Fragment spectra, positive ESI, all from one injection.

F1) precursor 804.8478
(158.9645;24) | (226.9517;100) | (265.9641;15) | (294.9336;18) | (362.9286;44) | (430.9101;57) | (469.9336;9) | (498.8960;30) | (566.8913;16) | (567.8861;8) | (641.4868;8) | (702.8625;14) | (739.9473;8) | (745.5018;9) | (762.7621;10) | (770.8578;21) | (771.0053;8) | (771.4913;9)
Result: Precursor loses H2S to 770.8578. No formula scored well. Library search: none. RT = 576 s

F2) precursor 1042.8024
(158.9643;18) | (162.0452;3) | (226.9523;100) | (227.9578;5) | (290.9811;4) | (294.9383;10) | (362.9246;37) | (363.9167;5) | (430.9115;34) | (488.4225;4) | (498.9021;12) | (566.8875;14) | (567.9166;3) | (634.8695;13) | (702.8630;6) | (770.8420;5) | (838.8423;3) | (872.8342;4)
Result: Probably not a sample metabolite as such: salt cluster ion, C15H11O26F6Na14+. RT = 577 s

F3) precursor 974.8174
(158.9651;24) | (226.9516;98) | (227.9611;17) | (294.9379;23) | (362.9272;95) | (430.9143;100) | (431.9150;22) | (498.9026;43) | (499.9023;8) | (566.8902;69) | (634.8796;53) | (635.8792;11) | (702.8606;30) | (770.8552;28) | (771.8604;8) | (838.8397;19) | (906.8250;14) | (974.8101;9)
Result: Probably not a sample metabolite as such: salt cluster ion, C14H14O28Na15+. RT = 578 s

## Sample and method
Species named by the depositors: Homo sapiens
MS platform: maXis
Study design: Swab samples were collected from a laptop surface and analysed by LC-MS/MS to profile surface chemistry.
Preparation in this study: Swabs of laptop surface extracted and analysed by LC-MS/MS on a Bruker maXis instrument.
Material: laptop surface swab
Setting: laptop surface
Dataset: laptop v3
MassIVE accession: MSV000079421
